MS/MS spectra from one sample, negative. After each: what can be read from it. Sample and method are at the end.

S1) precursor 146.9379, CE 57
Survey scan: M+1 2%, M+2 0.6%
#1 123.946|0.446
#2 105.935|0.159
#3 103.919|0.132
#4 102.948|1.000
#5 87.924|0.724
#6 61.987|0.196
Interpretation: Reads as inorganic or metal-containing ion. Eluted at 1.8 min.

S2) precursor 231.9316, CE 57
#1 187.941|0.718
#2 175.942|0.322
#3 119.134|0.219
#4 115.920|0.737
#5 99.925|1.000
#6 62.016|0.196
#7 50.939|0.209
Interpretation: Reads as inorganic or metal-containing ion. Eluted at 1.8 min.

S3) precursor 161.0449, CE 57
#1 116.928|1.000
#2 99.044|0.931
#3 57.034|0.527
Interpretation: Ion formula C6H9O5-; adduct and structure open. The spectrum may be mixed. Eluted at 1.8 min.

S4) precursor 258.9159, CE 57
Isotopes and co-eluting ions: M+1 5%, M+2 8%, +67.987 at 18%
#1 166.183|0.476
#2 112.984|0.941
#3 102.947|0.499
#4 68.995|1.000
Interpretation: Reads as inorganic or metal-containing ion. A better scan would help confirm this. Eluted at 1.8 min.

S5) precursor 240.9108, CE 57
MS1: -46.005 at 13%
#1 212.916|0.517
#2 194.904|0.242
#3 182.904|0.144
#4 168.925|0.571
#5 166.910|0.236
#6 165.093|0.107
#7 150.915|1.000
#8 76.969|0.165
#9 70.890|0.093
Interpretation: Reads as inorganic or metal-containing ion. Eluted at 1.8 min.

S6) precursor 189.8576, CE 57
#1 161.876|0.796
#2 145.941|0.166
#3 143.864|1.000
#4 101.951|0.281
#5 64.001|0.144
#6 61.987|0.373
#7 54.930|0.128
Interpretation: Reads as inorganic or metal-containing ion. Eluted at 1.8 min.

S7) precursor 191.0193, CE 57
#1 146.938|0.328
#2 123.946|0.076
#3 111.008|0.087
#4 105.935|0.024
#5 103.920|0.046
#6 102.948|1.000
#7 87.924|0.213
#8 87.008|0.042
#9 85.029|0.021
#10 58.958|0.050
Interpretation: Ion formula C6H7O7-; adduct and structure open. A better scan would help confirm this. Much of the strong signal is not assigned to this ion. The spectrum may be mixed. Eluted at 1.8 min.

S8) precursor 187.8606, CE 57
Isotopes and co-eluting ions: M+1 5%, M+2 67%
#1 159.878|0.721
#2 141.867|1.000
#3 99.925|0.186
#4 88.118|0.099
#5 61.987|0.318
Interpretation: Reads as inorganic or metal-containing ion. Eluted at 1.8 min.

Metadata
Mass spectrometer: Thermo Q Exactive HF hybrid Orbitrap
Run type: blank
Title: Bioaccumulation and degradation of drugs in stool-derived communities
